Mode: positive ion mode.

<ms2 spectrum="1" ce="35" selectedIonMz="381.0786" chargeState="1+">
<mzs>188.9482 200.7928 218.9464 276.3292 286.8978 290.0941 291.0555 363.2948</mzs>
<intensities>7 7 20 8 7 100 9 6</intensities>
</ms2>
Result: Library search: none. Formula candidates: C13H21N2O7S2+ 0.45. Observed at 12.5 min.

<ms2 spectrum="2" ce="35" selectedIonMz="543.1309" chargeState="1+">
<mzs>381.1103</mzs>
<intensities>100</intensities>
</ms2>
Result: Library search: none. Formula candidates: C19H31N2O12S2+ 0.13. Observed at 12.3 min.

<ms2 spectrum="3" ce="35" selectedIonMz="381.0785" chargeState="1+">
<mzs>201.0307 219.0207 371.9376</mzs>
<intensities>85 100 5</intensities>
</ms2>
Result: Likely inorganic or metal-containing ion. This scan alone may not settle the call. Observed at 13.2 min.

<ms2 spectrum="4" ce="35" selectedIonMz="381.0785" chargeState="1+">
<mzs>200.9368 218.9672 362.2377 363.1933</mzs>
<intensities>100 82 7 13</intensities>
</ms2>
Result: Likely inorganic or metal-containing ion. Observed at 13.4 min.

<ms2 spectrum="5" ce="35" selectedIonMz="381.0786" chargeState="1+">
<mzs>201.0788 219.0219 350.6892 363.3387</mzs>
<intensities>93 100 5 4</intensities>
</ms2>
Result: Likely inorganic or metal-containing ion. This scan alone may not settle the call. Observed at 13.2 min.

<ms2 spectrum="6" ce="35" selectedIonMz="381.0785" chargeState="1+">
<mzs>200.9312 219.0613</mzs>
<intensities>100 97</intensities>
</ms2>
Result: Likely inorganic or metal-containing ion. This scan alone may not settle the call. Observed at 13.2 min.

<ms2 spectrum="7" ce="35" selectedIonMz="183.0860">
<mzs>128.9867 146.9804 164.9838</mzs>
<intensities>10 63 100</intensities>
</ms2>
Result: Composition C6H15O6+; not identified further. This scan alone may not settle the call. Some main peaks are unassigned, so the spectrum may be mixed. The spectrum may be mixed. Observed at 12.4 min.

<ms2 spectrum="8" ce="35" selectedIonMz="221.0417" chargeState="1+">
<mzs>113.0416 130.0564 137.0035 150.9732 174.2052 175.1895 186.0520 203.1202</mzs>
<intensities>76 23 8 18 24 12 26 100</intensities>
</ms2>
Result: Composition C6H14KO6+; not identified further. Another ion of the same compound would help confirm this. Some main peaks are unassigned, so the spectrum may be mixed. Observed at 12.4 min.

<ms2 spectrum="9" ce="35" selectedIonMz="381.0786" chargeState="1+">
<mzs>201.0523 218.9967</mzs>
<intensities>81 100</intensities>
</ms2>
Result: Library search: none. Formula candidates: C13H21N2O7S2+ 0.52. If right, neutral C13H20N2O7S2, [M+H]+. Assuming C13H21N2O7S2+: peaks explained: 218.9967 C7H7O6S+, 201.0523 C8H13N2S2+. Observed at 13.5 min.

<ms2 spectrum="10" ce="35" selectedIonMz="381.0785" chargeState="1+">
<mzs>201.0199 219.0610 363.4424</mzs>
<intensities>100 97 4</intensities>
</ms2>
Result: Likely inorganic or metal-containing ion. This scan alone may not settle the call. Observed at 12.9 min.

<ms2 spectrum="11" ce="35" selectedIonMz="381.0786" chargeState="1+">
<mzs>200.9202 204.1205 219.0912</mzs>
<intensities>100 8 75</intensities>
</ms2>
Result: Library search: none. Formula candidates: C13H23N2O5P2S+ 0.26. Observed at 12.7 min.

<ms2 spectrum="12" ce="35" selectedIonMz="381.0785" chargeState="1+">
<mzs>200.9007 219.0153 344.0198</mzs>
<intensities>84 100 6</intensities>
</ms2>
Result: Likely inorganic or metal-containing ion. This scan alone may not settle the call. Observed at 13.1 min.

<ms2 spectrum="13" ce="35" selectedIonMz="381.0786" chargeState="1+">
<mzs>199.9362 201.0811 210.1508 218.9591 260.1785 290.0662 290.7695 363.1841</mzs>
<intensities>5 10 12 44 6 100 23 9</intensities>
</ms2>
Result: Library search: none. Formula candidates: C13H23N2O5P2S+ 0.32. Observed at 12.5 min.

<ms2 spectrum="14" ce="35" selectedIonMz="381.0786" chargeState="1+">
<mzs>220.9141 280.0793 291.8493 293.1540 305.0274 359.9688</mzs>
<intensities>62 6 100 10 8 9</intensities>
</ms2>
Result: Likely inorganic or metal-containing ion. Observed at 12.5 min.

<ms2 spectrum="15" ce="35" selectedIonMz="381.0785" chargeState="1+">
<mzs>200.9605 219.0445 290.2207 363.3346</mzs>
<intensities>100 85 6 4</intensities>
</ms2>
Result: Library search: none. Formula candidates: C13H21N2O7S2+ 0.53. If right, neutral C13H20N2O7S2, [M+H]+. Observed at 13.4 min.

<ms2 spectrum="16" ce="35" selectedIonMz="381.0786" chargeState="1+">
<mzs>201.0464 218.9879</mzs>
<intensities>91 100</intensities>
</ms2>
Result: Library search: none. Formula candidates: C24H14ClN2O+ 0.72. If right, neutral C24H13ClN2O, [M+H]+. Observed at 13.4 min.

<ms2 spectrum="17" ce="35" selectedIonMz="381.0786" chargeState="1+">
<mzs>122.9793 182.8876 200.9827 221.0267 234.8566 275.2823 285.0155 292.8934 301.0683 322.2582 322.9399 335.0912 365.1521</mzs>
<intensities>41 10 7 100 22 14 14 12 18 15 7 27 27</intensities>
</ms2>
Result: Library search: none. Formula candidates: C13H21N2O7S2+ 0.18. Observed at 12.6 min.

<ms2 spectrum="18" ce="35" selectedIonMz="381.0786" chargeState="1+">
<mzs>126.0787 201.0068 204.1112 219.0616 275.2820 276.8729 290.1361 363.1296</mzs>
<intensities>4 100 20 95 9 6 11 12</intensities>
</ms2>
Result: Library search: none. Formula candidates: C13H21N2O7S2+ 0.63. If right, neutral C13H20N2O7S2, [M+H]+. Observed at 12.7 min.

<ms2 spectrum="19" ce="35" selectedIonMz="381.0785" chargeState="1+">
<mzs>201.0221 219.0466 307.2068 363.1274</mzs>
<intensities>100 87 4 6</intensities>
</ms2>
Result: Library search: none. Formula candidates: C21H17O5S+ 0.73; C13H21N2O7S2+ 0.09. Assuming C21H17O5S+: main product ions: 219.0466 C12H11O2S+, 201.0221 C8H9O4S+. Observed at 13.5 min.

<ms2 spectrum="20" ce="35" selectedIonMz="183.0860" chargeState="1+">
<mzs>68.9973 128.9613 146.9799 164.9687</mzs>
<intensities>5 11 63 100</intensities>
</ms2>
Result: Composition C6H15O6+; not identified further. This scan alone may not settle the call. Some main peaks are unassigned, so the spectrum may be mixed. The spectrum may be mixed. Observed at 12.4 min.

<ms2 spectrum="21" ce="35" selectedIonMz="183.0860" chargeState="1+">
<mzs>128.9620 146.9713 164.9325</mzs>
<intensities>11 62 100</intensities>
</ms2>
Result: Composition C6H15O6+; not identified further. This scan alone may not settle the call. Some main peaks are unassigned, so the spectrum may be mixed. The spectrum may be mixed. Observed at 12.4 min.

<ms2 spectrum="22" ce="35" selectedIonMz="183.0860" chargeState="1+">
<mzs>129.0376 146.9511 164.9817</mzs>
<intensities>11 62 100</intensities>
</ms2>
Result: Composition C6H15O6+; not identified further. This scan alone may not settle the call. Some main peaks are unassigned, so the spectrum may be mixed. The spectrum may be mixed. Observed at 12.4 min.

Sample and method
Listed for the study as a whole: Petroselinum crispum, blank sample
MS platform: LTQ-FT (Thermo Fisher Scientific)
This injection: organism: Petroselinum crispum; treatment: cultivation shelf grown, 34S labeled; cultivar: Paramount
Data set: LC-MS analysis of parsley
Repository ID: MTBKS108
